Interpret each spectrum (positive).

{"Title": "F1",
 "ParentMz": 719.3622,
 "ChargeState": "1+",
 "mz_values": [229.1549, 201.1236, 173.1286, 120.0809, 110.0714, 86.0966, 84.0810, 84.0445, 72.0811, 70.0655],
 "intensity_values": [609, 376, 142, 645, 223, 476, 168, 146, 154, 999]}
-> Tentative composition C34H51N6O11+. (p = 0.76). RT 3.7 min.
Assigned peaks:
  m/z 229.1549 C11H21N2O3+
  m/z 201.1236 C9H17N2O3+
  m/z 173.1286 C8H17N2O2+
  m/z 120.0809 C8H10N+
  m/z 110.0714 C5H8N3+
  m/z 86.0966 C5H12N+
  m/z 84.0810 C5H10N+
  m/z 84.0445 C4H6NO+
  m/z 72.0811 C4H10N+
  m/z 70.0655 C4H8N+

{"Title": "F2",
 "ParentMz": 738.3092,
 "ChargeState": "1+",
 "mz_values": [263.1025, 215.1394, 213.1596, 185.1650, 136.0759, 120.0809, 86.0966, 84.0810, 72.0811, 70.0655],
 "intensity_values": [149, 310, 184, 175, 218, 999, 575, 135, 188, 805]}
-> Tentative composition C35H44N7O11+. Likely class: Polypeptides. A better scan would help confirm this. (p = 0.90). RT 3.7 min.
Assigned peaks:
  m/z 263.1025 C13H15N2O4+
  m/z 215.1394 C10H19N2O3+
  m/z 213.1596 C11H21N2O2+
  m/z 185.1650 C10H21N2O+
  m/z 136.0759 C8H10NO+
  m/z 120.0809 C8H10N+
  m/z 86.0966 C5H12N+
  m/z 84.0810 C5H10N+
  m/z 72.0811 C4H10N+
  m/z 70.0655 C4H8N+

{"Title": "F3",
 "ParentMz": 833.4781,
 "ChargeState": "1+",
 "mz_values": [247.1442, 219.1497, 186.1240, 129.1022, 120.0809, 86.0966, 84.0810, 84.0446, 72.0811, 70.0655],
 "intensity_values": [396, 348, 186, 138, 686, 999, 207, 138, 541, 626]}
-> Tentative composition C40H65N8O11+. A better scan would help confirm this. (p = 0.86). RT 3.7 min.
Assigned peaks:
  m/z 247.1442 C14H19N2O2+
  m/z 219.1497 C13H19N2O+
  m/z 186.1240 C8H16N3O2+
  m/z 120.0809 C8H10N+
  m/z 86.0966 C5H12N+
  m/z 84.0810 C5H10N+
  m/z 84.0446 C4H6NO+
  m/z 72.0811 C4H10N+
  m/z 70.0655 C4H8N+

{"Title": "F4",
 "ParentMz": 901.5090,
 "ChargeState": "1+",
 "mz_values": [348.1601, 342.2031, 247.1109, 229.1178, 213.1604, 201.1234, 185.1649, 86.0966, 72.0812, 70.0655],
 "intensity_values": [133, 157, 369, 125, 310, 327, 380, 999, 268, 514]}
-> By mass alone: 86.0966 C5H12N+, 72.0812 C4H10N+, 70.0655 C4H8N+. Possible markers: 86.0966 (leucine or isoleucine immonium), 70.0655 (proline immonium). No confident formula. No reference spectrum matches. RT 3.7 min.

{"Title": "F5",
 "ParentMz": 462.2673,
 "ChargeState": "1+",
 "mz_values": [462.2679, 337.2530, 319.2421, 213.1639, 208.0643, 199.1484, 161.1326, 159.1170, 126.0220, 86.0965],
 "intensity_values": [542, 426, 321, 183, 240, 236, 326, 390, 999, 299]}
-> Tentative composition C26H40NO4S+. (p = 0.64). RT 3.7 min.
Assigned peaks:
  m/z 462.2679 precursor
  m/z 337.2530 C24H33O+
  m/z 319.2421 C24H31+
  m/z 213.1639 C16H21+
  m/z 208.0643 C7H14NO4S+
  m/z 199.1484 C15H19+
  m/z 161.1326 C12H17+
  m/z 159.1170 C12H15+
  m/z 126.0220 C2H8NO3S+
  m/z 86.0965 C5H12N+

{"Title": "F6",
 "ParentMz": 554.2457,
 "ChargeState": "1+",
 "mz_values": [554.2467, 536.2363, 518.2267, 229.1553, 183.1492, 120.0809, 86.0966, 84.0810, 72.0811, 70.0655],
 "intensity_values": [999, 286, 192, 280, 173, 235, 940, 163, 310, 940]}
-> Mass differences fit H2O to 536.2363, 2 H2O to 518.2267. By mass alone: 120.0809 C8H10N+, 86.0966 C5H12N+, 84.0810 C5H10N+, 72.0811 C4H10N+, 70.0655 C4H8N+. Possible markers: 120.0809 (phenylalanine immonium), 86.0966 (leucine or isoleucine immonium), 84.0810 (lysine or pipecolate immonium). No confident formula. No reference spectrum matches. RT 3.7 min.

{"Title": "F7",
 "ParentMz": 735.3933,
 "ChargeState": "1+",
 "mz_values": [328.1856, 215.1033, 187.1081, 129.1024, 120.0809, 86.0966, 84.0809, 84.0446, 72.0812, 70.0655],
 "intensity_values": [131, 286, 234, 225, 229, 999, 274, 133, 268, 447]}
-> By mass alone: 120.0809 C8H10N+, 86.0966 C5H12N+, 84.0809 C5H10N+, 84.0446 C4H6NO+, 72.0812 C4H10N+, 70.0655 C4H8N+. Possible markers: 120.0809 (phenylalanine immonium), 86.0966 (leucine or isoleucine immonium), 84.0809 (lysine or pipecolate immonium). No confident formula. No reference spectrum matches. RT 3.7 min.

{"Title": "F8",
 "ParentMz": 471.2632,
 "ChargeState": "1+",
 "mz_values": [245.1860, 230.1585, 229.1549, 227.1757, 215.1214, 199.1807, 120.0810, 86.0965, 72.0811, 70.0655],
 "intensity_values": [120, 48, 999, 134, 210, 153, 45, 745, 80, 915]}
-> By mass alone: 86.0965 C5H12N+, 72.0811 C4H10N+, 70.0655 C4H8N+. Possible markers: 86.0965 (leucine or isoleucine immonium), 70.0655 (proline immonium). Formula candidates: C22H39N4O5S+ (97% of fragment height). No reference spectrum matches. RT 3.7 min.

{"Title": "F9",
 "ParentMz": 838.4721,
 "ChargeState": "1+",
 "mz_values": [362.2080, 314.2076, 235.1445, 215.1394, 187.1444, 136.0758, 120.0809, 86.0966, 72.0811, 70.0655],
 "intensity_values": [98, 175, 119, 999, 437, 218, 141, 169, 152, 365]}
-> Ion C43H64N7O10+, likely [M+H]+ of C43H63N7O10; structure open. Likely class: Carboxylic acids and derivatives. (p = 0.73). RT 3.8 min.
Assigned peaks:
  m/z 235.1445 C13H19N2O2+
  m/z 215.1394 C10H19N2O3+
  m/z 187.1444 C9H19N2O2+
  m/z 136.0758 C8H10NO+
  m/z 120.0809 C8H10N+
  m/z 86.0966 C5H12N+
  m/z 72.0811 C4H10N+
  m/z 70.0655 C4H8N+

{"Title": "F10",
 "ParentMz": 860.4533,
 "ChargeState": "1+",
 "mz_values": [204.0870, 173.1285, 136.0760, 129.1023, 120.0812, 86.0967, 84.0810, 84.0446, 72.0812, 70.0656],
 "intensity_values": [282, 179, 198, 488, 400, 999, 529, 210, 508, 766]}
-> Tentative composition C45H62N7O10+. This ion alone may not settle the call. (p = 0.68). RT 3.8 min.
Assigned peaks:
  m/z 204.0870 C8H14NO5+
  m/z 173.1285 C8H17N2O2+
  m/z 136.0760 C8H10NO+
  m/z 120.0812 C8H10N+
  m/z 86.0967 C5H12N+
  m/z 84.0810 C5H10N+
  m/z 84.0446 C4H6NO+
  m/z 72.0812 C4H10N+
  m/z 70.0656 C4H8N+

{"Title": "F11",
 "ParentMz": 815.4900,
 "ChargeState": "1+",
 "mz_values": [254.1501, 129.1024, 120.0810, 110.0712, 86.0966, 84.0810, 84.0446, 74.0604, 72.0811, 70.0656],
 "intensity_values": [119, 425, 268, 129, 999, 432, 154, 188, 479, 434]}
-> By mass alone: 120.0810 C8H10N+, 110.0712 C5H8N3+, 86.0966 C5H12N+, 84.0810 C5H10N+, 84.0446 C4H6NO+, 74.0604 C3H8NO+, 72.0811 C4H10N+, 70.0656 C4H8N+. Possible markers: 120.0810 (phenylalanine immonium), 86.0966 (leucine or isoleucine immonium), 84.0810 (lysine or pipecolate immonium). No confident formula. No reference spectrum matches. RT 3.8 min.

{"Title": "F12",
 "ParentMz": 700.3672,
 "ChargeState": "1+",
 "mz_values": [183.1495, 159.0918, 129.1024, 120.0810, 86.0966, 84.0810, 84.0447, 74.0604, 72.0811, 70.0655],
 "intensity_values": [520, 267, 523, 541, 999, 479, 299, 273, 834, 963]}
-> By mass alone: 159.0918 C10H11N2+, 120.0810 C8H10N+, 86.0966 C5H12N+, 84.0810 C5H10N+, 84.0447 C4H6NO+, 74.0604 C3H8NO+, 72.0811 C4H10N+, 70.0655 C4H8N+. Possible markers: 159.0918 (tryptophan immonium), 120.0810 (phenylalanine immonium), 86.0966 (leucine or isoleucine immonium). Formula candidates: C40H48F2N5O4+ (100% of fragment height). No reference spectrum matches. RT 3.8 min.

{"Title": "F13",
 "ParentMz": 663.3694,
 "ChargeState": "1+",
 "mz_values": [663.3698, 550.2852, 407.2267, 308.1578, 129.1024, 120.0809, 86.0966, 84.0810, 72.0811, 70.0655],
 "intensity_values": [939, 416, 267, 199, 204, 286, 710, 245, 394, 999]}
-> Tentative composition C30H52N6NaO9+. This ion alone may not settle the call. (p = 0.73). RT 3.8 min.
Assigned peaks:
  m/z 663.3698 precursor
  m/z 120.0809 C8H10N+
  m/z 86.0966 C5H12N+
  m/z 84.0810 C5H10N+
  m/z 72.0811 C4H10N+
  m/z 70.0655 C4H8N+

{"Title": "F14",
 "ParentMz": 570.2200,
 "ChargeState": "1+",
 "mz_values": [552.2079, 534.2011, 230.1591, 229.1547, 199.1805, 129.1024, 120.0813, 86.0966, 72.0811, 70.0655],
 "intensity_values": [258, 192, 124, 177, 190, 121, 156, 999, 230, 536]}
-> Mass differences fit 2 H2O to 534.2011. By mass alone: 120.0813 C8H10N+, 86.0966 C5H12N+, 72.0811 C4H10N+, 70.0655 C4H8N+. Possible markers: 120.0813 (phenylalanine immonium), 70.0655 (proline immonium). No confident formula. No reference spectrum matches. RT 3.8 min.

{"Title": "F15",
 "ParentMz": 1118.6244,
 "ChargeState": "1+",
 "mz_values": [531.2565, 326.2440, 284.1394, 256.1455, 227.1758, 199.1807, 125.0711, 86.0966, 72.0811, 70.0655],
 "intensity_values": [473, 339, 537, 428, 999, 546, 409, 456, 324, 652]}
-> Tentative composition C56H84N11O13+. Likely class: Polypeptides. (p = 0.77). RT 3.8 min.
Assigned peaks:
  m/z 326.2440 C17H32N3O3+
  m/z 284.1394 C16H18N3O2+
  m/z 256.1455 C15H18N3O+
  m/z 227.1758 C12H23N2O2+
  m/z 199.1807 C11H23N2O+
  m/z 125.0711 C6H9N2O+
  m/z 86.0966 C5H12N+
  m/z 72.0811 C4H10N+
  m/z 70.0655 C4H8N+

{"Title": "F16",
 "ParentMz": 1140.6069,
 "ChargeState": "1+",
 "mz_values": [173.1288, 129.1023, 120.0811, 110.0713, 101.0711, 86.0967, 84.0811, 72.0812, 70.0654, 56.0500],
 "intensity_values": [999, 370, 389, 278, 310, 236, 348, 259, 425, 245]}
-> Tentative composition C56H83N11NaO13+. This ion alone may not settle the call. (p = 0.76). RT 3.8 min.
Assigned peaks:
  m/z 173.1288 C8H17N2O2+
  m/z 120.0811 C8H10N+
  m/z 110.0713 C5H8N3+
  m/z 101.0711 C4H9N2O+
  m/z 86.0967 C5H12N+
  m/z 84.0811 C5H10N+
  m/z 72.0812 C4H10N+
  m/z 70.0654 C4H8N+
  m/z 56.0500 C3H6N+

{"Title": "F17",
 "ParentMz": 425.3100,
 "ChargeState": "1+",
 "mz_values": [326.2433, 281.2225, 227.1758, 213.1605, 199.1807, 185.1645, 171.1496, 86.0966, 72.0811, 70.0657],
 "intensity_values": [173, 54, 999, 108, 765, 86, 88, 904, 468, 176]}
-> Tentative composition C22H41N4O4+. (p = 0.59). RT 3.8 min.
Assigned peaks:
  m/z 326.2433 C17H32N3O3+
  m/z 281.2225 C16H29N2O2+
  m/z 227.1758 C12H23N2O2+
  m/z 213.1605 C11H21N2O2+
  m/z 199.1807 C11H23N2O+
  m/z 185.1645 C10H21N2O+
  m/z 171.1496 C9H19N2O+
  m/z 86.0966 C5H12N+
  m/z 72.0811 C4H10N+
  m/z 70.0657 C4H8N+

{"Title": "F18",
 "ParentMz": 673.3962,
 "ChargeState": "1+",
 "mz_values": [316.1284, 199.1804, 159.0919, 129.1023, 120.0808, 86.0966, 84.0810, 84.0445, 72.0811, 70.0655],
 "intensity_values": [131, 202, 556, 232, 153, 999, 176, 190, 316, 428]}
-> By mass alone: 159.0919 C10H11N2+, 120.0808 C8H10N+, 86.0966 C5H12N+, 84.0810 C5H10N+, 84.0445 C4H6NO+, 72.0811 C4H10N+, 70.0655 C4H8N+. Possible markers: 159.0919 (tryptophan immonium), 120.0808 (phenylalanine immonium), 86.0966 (leucine or isoleucine immonium). No confident formula. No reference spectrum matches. RT 3.8 min.

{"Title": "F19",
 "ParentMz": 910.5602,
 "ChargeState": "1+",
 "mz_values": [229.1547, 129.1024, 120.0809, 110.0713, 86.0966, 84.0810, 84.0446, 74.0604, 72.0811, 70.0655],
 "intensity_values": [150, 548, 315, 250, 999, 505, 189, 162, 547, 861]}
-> By mass alone: 120.0809 C8H10N+, 110.0713 C5H8N3+, 86.0966 C5H12N+, 84.0810 C5H10N+, 84.0446 C4H6NO+, 74.0604 C3H8NO+, 72.0811 C4H10N+, 70.0655 C4H8N+. Possible markers: 120.0809 (phenylalanine immonium), 110.0713 (histidine immonium), 86.0966 (leucine or isoleucine immonium). No confident formula. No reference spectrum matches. RT 3.9 min.

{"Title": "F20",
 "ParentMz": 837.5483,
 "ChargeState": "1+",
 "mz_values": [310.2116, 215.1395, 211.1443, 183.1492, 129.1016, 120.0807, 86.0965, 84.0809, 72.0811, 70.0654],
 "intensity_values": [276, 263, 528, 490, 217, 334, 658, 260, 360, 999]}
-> Tentative composition C41H73N8O10+. (p = 0.69). RT 3.9 min.
Assigned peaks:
  m/z 215.1395 C10H19N2O3+
  m/z 211.1443 C11H19N2O2+
  m/z 183.1492 C10H19N2O+
  m/z 120.0807 C8H10N+
  m/z 86.0965 C5H12N+
  m/z 84.0809 C5H10N+
  m/z 72.0811 C4H10N+
  m/z 70.0654 C4H8N+

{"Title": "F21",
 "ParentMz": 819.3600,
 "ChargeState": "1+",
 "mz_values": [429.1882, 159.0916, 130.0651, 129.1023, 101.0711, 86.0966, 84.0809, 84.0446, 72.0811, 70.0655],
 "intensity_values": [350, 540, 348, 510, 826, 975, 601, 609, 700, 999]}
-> By mass alone: 159.0916 C10H11N2+, 130.0651 C9H8N+, 101.0711 C4H9N2O+, 86.0966 C5H12N+, 84.0809 C5H10N+, 84.0446 C4H6NO+, 72.0811 C4H10N+, 70.0655 C4H8N+. Possible markers: 159.0916 (tryptophan immonium), 130.0651 (indole methylene), 86.0966 (leucine or isoleucine immonium). No confident formula. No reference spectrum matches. RT 3.9 min.

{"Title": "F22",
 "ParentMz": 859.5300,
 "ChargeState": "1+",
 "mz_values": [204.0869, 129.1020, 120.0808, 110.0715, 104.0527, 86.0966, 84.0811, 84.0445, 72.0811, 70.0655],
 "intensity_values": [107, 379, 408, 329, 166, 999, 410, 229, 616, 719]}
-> By mass alone: 120.0808 C8H10N+, 110.0715 C5H8N3+, 86.0966 C5H12N+, 84.0811 C5H10N+, 84.0445 C4H6NO+, 72.0811 C4H10N+, 70.0655 C4H8N+. Possible markers: 120.0808 (phenylalanine immonium), 110.0715 (histidine immonium), 86.0966 (leucine or isoleucine immonium). No confident formula. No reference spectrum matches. RT 3.9 min.

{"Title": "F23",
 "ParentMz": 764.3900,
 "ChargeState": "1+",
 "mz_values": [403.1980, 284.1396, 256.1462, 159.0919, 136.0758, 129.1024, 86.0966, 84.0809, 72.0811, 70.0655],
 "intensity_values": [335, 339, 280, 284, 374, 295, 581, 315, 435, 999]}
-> By mass alone: 159.0919 C10H11N2+, 136.0758 C8H10NO+, 86.0966 C5H12N+, 84.0809 C5H10N+, 72.0811 C4H10N+, 70.0655 C4H8N+. Possible markers: 159.0919 (tryptophan immonium), 136.0758 (tyrosine immonium), 86.0966 (leucine or isoleucine immonium). No confident formula. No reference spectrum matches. RT 3.9 min.

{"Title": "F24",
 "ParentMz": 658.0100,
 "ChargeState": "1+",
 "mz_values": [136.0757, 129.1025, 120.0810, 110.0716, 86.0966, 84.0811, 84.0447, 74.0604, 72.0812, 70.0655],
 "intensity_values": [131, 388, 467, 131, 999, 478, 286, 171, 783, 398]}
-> By mass alone: 136.0757 C8H10NO+, 120.0810 C8H10N+, 86.0966 C5H12N+, 84.0811 C5H10N+, 84.0447 C4H6NO+, 74.0604 C3H8NO+, 72.0812 C4H10N+, 70.0655 C4H8N+. Possible markers: 120.0810 (phenylalanine immonium), 86.0966 (leucine or isoleucine immonium), 84.0811 (lysine or pipecolate immonium). No confident formula. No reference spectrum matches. RT 4.0 min.

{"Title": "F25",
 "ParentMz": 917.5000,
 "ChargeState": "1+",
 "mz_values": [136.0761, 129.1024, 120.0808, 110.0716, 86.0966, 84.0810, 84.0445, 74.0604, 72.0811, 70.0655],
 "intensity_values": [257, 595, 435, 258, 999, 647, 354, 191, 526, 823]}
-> Tentative composition C44H69N8O13+. A better scan would help confirm this. (p = 0.68). RT 4.0 min.
Assigned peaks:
  m/z 136.0761 C8H10NO+
  m/z 120.0808 C8H10N+
  m/z 110.0716 C5H8N3+
  m/z 86.0966 C5H12N+
  m/z 84.0810 C5H10N+
  m/z 84.0445 C4H6NO+
  m/z 74.0604 C3H8NO+
  m/z 72.0811 C4H10N+
  m/z 70.0655 C4H8N+

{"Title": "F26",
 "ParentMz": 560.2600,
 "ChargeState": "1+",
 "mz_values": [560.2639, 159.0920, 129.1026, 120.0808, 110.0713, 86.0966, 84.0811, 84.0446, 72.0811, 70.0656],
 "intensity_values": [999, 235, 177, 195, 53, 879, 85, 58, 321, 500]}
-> By mass alone: 159.0920 C10H11N2+, 120.0808 C8H10N+, 110.0713 C5H8N3+, 86.0966 C5H12N+, 84.0811 C5H10N+, 84.0446 C4H6NO+, 72.0811 C4H10N+, 70.0656 C4H8N+. Possible markers: 159.0920 (tryptophan immonium), 120.0808 (phenylalanine immonium), 86.0966 (leucine or isoleucine immonium). Formula candidates: C28H38N3O9+ (85% of fragment height). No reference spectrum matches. RT 4.0 min.

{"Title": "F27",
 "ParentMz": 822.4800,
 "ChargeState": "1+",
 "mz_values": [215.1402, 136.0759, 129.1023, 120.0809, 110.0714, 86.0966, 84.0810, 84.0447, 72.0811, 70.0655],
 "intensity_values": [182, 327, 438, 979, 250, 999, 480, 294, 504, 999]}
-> By mass alone: 136.0759 C8H10NO+, 120.0809 C8H10N+, 110.0714 C5H8N3+, 86.0966 C5H12N+, 84.0810 C5H10N+, 84.0447 C4H6NO+, 72.0811 C4H10N+, 70.0655 C4H8N+. Possible markers: 136.0759 (tyrosine immonium), 120.0809 (phenylalanine immonium), 110.0714 (histidine immonium). No confident formula. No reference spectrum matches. RT 4.0 min.

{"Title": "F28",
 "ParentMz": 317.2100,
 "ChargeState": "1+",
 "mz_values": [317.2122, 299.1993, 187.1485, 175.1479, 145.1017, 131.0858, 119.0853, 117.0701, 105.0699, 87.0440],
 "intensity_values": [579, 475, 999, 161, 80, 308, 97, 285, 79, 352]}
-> Tentative composition C20H29O3+. (p = 0.79). RT 4.0 min.
Assigned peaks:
  m/z 317.2122 precursor
  m/z 187.1485 C14H19+
  m/z 175.1479 C13H19+
  m/z 145.1017 C11H13+
  m/z 131.0858 C10H11+
  m/z 119.0853 C9H11+
  m/z 117.0701 C9H9+
  m/z 105.0699 C8H9+
  m/z 87.0440 C4H7O2+

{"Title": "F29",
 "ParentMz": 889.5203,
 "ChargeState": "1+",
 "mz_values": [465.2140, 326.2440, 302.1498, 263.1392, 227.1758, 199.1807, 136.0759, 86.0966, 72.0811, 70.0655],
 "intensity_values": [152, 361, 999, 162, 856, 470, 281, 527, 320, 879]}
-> [M+H]+ of C47H68N8O9; a weak lead is CC(C)CC(N)C(=O)NC(CC(C)C)C(=O)NC(C(=O)NC(C(=O)NC(Cc1ccc(O)cc1)C(=O)N1CCCC1C(=O)NC(Cc1c[nH]c2ccccc12)C(=O)O)C(C)C)C(C)C or something close to it. (p = 0.63). RT 4.0 min.
Assigned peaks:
  m/z 326.2440 C17H32N3O3+
  m/z 302.1498 C16H20N3O3+
  m/z 263.1392 C14H19N2O3+
  m/z 227.1758 C12H23N2O2+
  m/z 199.1807 C11H23N2O+
  m/z 136.0759 C8H10NO+
  m/z 86.0966 C5H12N+
  m/z 72.0811 C4H10N+
  m/z 70.0655 C4H8N+
Candidates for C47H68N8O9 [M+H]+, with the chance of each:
  CC(C)CC(N)C(=O)NC(CC(C)C)C(=O)NC(C(=O)NC(C(=O)NC(Cc1ccc(O)cc1)C(=O)N1CCCC1C(=O)NC(Cc1c[nH]c2ccccc12)C(=O)O)C(C)C)C(C)C, p=0.63
  not listed, p=0.37

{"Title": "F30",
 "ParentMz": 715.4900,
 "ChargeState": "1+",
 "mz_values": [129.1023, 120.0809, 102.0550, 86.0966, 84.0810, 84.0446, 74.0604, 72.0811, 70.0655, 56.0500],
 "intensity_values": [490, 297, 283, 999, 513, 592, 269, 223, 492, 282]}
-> By mass alone: 120.0809 C8H10N+, 102.0550 C4H8NO2+, 86.0966 C5H12N+, 84.0810 C5H10N+, 84.0446 C4H6NO+, 74.0604 C3H8NO+, 72.0811 C4H10N+, 70.0655 C4H8N+, 56.0500 C3H6N+. Possible markers: 120.0809 (phenylalanine immonium), 86.0966 (leucine or isoleucine immonium), 84.0810 (lysine or pipecolate immonium). No confident formula. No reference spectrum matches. RT 4.1 min.

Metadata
Organism: Mus musculus
Mass spectrometer: Q Exactive
Study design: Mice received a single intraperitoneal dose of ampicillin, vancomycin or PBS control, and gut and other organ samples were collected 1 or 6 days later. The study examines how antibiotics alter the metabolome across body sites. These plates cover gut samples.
Extract: methanol-water (1:1)
Material: duodenum
Method: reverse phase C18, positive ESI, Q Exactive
Study: ABX 3D Mouse Plates 1-16
Keywords: 3DMouse
Repository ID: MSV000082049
